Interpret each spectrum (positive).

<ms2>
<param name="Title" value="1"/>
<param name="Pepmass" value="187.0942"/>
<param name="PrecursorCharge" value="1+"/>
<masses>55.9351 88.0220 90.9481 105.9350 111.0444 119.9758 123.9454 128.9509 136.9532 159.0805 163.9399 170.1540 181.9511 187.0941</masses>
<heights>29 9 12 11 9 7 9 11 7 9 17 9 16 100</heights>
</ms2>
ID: The ion is C7H16NaO4+. Another ion of the same compound would help confirm this. tR 95 s.

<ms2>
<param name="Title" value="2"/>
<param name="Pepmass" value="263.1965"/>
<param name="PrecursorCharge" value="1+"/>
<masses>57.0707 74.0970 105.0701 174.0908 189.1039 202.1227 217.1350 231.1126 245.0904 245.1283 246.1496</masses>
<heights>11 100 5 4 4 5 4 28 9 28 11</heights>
<annotation>"C4H9+" "C4H12N+" "C8H9+" "" "" "" "" "" "" "" ""</annotation>
</ms2>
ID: Tentative composition C12H27N2O4+. Another ion of the same compound would help confirm this. Confidence 0.85. tR 97 s.

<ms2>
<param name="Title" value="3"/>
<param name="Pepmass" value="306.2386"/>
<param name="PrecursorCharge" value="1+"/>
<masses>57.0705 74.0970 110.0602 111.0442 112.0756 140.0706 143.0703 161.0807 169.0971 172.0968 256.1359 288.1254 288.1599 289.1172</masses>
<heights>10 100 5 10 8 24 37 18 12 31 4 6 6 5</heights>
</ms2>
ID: Small ions: 112.0756 C6H10NO+, 74.0970 C4H12N+. Tentative formulas, best first: C14H32N3O4+ (score 0.34, explains 56%). tR 96 s.

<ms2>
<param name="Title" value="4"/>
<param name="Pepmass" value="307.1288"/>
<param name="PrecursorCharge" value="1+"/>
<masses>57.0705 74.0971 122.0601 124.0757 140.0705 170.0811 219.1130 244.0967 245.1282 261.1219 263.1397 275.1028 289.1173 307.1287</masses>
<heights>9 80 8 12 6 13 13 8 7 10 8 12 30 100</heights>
<annotation>"C4H9+" "C4H12N+" "C7H8NO+" "C7H10NO+" "C7H10NO2+" "C8H12NO3+" "C12H15N2O2+" "C14H14NO3+" "C14H17N2O2+" "" "C14H19N2O3+" "C14H15N2O4+" "" "C15H19N2O5+ (precursor)"</annotation>
</ms2>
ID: Tentative composition C15H19N2O5+. Confidence 0.80. tR 98 s.

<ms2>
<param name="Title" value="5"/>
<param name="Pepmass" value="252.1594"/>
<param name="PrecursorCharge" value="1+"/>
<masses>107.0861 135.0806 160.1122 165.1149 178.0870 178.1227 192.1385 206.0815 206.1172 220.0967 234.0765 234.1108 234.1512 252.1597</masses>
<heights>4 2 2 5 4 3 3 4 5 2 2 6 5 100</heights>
<annotation>"C8H11+" "C9H11O+" "C11H14N+" "C10H15NO+•" "C10H12NO2+" "C11H16NO+" "C12H18NO+" "" "C12H16NO2+" "" "" "" "" "C14H22NO3+ (precursor)"</annotation>
</ms2>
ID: Tentative composition C14H22NO3+. Confidence 0.81. tR 103 s.

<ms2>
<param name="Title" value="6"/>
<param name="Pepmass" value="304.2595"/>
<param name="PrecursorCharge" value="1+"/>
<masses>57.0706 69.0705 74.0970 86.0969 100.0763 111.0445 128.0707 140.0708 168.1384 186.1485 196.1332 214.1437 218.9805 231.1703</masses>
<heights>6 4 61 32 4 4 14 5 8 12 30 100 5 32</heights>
<annotation>"C4H9+" "C5H9+" "C4H12N+" "C5H12N+" "C5H10NO+" "C6H7O2+" "C6H10NO2+" "C7H10NO2+" "" "C10H20NO2+" "" "" "" "C11H23N2O3+"</annotation>
</ms2>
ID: Tentative composition C15H34N3O3+. This scan alone may not settle the call. Confidence 0.84. tR 103 s.

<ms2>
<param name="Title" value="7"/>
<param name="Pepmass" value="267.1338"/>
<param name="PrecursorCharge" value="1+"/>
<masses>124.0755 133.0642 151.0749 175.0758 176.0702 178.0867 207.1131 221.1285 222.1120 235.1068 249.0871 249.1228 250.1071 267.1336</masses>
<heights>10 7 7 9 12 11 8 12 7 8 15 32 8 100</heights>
<annotation>"C7H10NO+" "C9H9O+" "C9H11O2+" "C11H11O2+" "C10H10NO2+" "C10H12NO2+" "C11H15N2O2+" "C12H17N2O2+" "" "" "" "" "C13H16NO4+" "C13H19N2O4+ (precursor)"</annotation>
</ms2>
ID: The ion is C13H19N2O4+. This scan alone may not settle the call. Confidence 0.91. tR 101 s.

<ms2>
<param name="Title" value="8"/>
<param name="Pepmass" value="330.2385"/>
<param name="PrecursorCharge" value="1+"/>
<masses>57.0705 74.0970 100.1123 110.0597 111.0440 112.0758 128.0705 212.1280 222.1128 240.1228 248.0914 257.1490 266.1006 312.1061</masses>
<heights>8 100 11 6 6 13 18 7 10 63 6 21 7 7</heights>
<annotation>"C4H9+" "C4H12N+" "C6H14N+" "C6H8NO+" "C6H7O2+" "C6H10NO+" "C6H10NO2+" "C11H18NO3+" "" "" "" "" "" ""</annotation>
</ms2>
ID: The ion is C16H32N3O4+. This scan alone may not settle the call. Confidence 0.92. tR 101 s.

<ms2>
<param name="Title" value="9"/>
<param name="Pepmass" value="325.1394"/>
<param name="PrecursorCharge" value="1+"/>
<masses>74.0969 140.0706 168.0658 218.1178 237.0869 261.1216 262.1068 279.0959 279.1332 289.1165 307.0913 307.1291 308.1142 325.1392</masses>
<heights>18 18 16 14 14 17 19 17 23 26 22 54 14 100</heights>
<annotation>"C4H12N+" "C7H10NO2+" "C8H10NO3+" "C13H16NO2+" "C11H13N2O4+" "" "" "" "" "" "" "C15H19N2O5+" "C15H18NO6+" "C15H21N2O6+ (precursor)"</annotation>
</ms2>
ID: The ion is C15H21N2O6+. This scan alone may not settle the call. Confidence 0.95. tR 93 s.

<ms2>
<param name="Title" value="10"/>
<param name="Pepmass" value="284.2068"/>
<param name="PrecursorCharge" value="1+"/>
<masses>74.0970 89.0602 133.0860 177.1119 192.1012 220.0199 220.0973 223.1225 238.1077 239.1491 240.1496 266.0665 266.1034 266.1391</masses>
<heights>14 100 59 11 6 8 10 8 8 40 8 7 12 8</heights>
<annotation>"" "C4H9O2+" "C6H13O3+" "" "" "" "" "" "" "C10H23O6+" "" "" "" ""</annotation>
</ms2>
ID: Likely formula C12H26O6 ([M+NH4]+, ion C12H30NO6+). Confidence 0.81. tR 106 s.

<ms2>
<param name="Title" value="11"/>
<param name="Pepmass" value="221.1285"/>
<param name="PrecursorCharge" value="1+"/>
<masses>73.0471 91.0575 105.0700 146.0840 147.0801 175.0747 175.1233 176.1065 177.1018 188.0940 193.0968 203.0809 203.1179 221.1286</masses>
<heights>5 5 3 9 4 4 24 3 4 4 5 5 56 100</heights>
<annotation>"" "" "C8H9+" "C9H10N2+•" "C10H11O+" "" "C11H15N2+" "C11H14NO+" "C10H13N2O+" "" "C10H13N2O2+" "" "C12H15N2O+" "C12H17N2O2+ (precursor)"</annotation>
</ms2>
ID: Likely formula C12H16N2O2 ([M+H]+, ion C12H17N2O2+). Confidence 0.74. tR 94 s.

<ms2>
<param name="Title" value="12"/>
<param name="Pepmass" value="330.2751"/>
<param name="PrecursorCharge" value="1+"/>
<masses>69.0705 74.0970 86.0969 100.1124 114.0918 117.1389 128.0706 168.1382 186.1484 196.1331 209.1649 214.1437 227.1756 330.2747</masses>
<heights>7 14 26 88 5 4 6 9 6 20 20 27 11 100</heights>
<annotation>"C5H9+" "C4H12N+" "C5H12N+" "C6H14N+" "C6H12NO+" "C6H17N2+" "C6H10NO2+" "C10H18NO+" "C10H20NO2+" "" "" "C11H20NO3+" "C12H23N2O2+" "C17H36N3O3+ (precursor)"</annotation>
</ms2>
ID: Likely formula C17H35N3O3 ([M+H]+, ion C17H36N3O3+). Confidence 0.86. tR 107 s.

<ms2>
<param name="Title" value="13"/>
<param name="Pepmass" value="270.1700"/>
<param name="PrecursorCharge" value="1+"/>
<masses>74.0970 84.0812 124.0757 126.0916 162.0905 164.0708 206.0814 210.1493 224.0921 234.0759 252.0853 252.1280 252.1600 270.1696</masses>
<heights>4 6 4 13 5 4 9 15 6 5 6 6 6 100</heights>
<annotation>"C4H12N+" "C5H10N+" "C7H10NO+" "C7H12NO+" "" "" "" "C12H20NO2+" "" "" "" "" "C14H22NO3+" "C14H24NO4+ (precursor)"</annotation>
</ms2>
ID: Tentative composition C14H24NO4+. Confidence 0.68. tR 96 s.

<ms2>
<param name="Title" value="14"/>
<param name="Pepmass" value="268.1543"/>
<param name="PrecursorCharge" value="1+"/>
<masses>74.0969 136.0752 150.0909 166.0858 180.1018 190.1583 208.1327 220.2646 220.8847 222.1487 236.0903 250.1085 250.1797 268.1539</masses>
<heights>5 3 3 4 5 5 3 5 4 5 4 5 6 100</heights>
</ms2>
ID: Likely formula C14H21NO4 ([M+H]+, ion C14H22NO4+). tR 97 s.

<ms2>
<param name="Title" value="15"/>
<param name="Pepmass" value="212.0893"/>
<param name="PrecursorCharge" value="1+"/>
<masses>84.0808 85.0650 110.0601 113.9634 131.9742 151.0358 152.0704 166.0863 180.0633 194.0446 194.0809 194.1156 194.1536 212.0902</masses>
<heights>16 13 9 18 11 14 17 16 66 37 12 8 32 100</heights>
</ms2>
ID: The ion is C8H15NNaO4+. Another ion of the same compound would help confirm this. tR 98 s.

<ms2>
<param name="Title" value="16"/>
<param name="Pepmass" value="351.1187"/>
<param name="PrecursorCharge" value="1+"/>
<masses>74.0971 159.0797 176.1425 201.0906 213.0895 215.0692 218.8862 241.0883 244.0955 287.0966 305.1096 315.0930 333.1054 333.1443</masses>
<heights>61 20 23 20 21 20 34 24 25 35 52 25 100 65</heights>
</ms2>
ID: Not annotated. tR 107 s.

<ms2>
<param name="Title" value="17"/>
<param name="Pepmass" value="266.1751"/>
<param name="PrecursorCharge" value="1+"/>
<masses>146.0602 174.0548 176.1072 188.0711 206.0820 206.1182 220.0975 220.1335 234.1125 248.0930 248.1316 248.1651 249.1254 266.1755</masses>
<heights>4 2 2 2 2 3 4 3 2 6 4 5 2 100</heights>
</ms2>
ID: Likely formula C15H23NO3 ([M+H]+, ion C15H24NO3+). tR 98 s.

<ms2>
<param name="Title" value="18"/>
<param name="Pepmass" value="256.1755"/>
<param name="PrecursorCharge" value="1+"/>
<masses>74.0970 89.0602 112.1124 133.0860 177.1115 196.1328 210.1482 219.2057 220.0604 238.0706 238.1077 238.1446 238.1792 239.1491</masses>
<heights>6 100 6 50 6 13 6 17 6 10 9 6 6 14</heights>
<annotation>"" "C4H9O2+" "" "C6H13O3+" "" "" "" "" "" "" "" "" "" "C10H23O6+"</annotation>
</ms2>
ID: Tentatively pentaethylene glycol, OCCOCCOCCOCCOCCO (C10H22O6, [M+NH4]+). Class: Organooxygen compounds. Confidence 0.56. tR 106 s.
Chance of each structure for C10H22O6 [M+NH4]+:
  pentaethylene glycol, OCCOCCOCCOCCOCCO: 0.56
  something else: 0.44

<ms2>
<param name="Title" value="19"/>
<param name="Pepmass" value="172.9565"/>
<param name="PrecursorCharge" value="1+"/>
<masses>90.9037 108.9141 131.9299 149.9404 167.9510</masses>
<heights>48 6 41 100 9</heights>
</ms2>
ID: Likely inorganic or metal-containing ion. Confidence 0.80. tR 99 s.

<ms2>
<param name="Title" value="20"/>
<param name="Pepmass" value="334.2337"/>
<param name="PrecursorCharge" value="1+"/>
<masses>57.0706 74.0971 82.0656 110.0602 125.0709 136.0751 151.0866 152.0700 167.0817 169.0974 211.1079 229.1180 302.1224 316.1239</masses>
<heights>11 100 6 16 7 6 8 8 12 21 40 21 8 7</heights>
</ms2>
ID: Small ions: 125.0709 C6H9N2O+, 110.0602 C6H8NO+, 82.0656 C5H8N+, 74.0971 C4H12N+. Tentative formulas, best first: C15H32N3O5+ (score 0.22, explains 54%). tR 94 s.

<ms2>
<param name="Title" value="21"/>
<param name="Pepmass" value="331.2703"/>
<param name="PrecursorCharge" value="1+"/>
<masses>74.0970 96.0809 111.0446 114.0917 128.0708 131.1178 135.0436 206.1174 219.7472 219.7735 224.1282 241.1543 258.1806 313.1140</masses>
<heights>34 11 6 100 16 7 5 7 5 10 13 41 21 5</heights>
<annotation>"C4H12N+" "C6H10N+" "C6H7O2+" "C6H12NO+" "C6H10NO2+" "C6H15N2O+" "C8H7O2+" "" "" "" "" "" "" ""</annotation>
</ms2>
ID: Tentative composition C16H35N4O3+. Another ion of the same compound would help confirm this. Confidence 0.72. tR 96 s.

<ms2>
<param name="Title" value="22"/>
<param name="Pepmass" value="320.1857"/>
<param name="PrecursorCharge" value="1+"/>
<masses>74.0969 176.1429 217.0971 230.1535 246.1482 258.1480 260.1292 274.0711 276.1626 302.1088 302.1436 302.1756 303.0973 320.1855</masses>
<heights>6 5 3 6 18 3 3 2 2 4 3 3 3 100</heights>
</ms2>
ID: The ion is C18H26NO4+. This scan alone may not settle the call. tR 102 s.

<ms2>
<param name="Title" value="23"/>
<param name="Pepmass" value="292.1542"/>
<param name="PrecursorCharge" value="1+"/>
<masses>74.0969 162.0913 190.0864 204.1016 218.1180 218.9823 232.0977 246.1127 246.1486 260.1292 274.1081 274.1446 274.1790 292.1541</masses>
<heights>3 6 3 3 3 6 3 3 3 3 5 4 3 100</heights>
<annotation>"C4H12N+" "C10H12NO+" "C11H12NO2+" "C12H14NO2+" "C13H16NO2+" "" "C13H14NO3+" "C14H16NO3+" "C15H20NO2+" "C15H18NO3+" "" "C16H20NO3+" "" "C16H22NO4+ (precursor)"</annotation>
</ms2>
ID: The ion is C16H22NO4+. Confidence 0.93. tR 108 s.

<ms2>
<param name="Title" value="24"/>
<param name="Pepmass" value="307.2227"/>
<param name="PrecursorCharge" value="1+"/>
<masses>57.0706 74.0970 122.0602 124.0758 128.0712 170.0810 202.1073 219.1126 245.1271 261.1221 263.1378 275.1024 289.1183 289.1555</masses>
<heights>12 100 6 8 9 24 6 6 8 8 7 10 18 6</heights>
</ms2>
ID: Small ions: 74.0970 C4H12N+. tR 99 s.

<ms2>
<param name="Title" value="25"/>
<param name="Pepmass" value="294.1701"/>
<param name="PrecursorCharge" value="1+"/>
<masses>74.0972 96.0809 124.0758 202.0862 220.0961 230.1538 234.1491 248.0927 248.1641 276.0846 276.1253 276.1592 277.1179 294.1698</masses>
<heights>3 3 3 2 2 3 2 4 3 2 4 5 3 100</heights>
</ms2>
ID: The ion is C16H24NO4+. tR 95 s.

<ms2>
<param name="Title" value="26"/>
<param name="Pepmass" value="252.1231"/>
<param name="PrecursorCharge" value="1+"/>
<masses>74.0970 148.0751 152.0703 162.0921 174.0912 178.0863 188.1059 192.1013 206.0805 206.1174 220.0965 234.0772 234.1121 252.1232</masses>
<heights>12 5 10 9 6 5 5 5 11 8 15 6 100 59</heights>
<annotation>"C4H12N+" "C9H10NO+" "C8H10NO2+" "C10H12NO+" "C11H12NO+" "C10H12NO2+" "" "" "" "C12H16NO2+" "C12H14NO3+" "" "C13H16NO3+" "C13H18NO4+ (precursor)"</annotation>
</ms2>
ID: Likely formula C13H17NO4 ([M+H]+, ion C13H18NO4+). Confidence 0.89. tR 95 s.

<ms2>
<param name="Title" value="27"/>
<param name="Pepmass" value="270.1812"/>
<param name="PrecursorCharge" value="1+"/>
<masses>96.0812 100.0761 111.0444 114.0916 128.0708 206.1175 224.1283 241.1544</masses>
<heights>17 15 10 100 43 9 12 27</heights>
<annotation>"C6H10N+" "C5H10NO+" "C6H7O2+" "C6H12NO+" "C6H10NO2+" "C12H16NO2+" "C12H18NO3+" "C12H21N2O3+"</annotation>
</ms2>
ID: Tentative composition C13H24N3O3+. Another ion of the same compound would help confirm this. Confidence 0.84. tR 103 s.

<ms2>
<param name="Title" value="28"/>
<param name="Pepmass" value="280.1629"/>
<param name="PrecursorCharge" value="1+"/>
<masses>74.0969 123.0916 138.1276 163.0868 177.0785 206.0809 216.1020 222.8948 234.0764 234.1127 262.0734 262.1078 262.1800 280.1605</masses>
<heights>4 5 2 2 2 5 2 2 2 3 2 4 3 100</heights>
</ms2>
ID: Small ions: 138.1276 C9H16N+, 123.0916 C7H11N2+, 74.0969 C4H12N+. tR 97 s.

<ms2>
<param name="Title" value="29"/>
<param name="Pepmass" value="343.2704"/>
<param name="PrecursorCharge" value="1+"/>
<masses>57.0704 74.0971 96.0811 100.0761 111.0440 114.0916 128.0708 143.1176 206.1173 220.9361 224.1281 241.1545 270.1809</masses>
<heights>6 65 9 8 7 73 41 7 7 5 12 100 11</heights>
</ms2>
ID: Small ions: 128.0708 C6H10NO2+, 114.0916 C6H12NO+, 111.0440 C6H7O2+, 100.0761 C5H10NO+, 96.0811 C6H10N+, 74.0971 C4H12N+, 57.0704 C4H9+. tR 103 s.

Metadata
Source given for the study: environmental samples
Acquired on: Q Exactive
Method: LC-MS/MS positive mode, Q Exactive
Setting: shipboard incubation experiment
Material: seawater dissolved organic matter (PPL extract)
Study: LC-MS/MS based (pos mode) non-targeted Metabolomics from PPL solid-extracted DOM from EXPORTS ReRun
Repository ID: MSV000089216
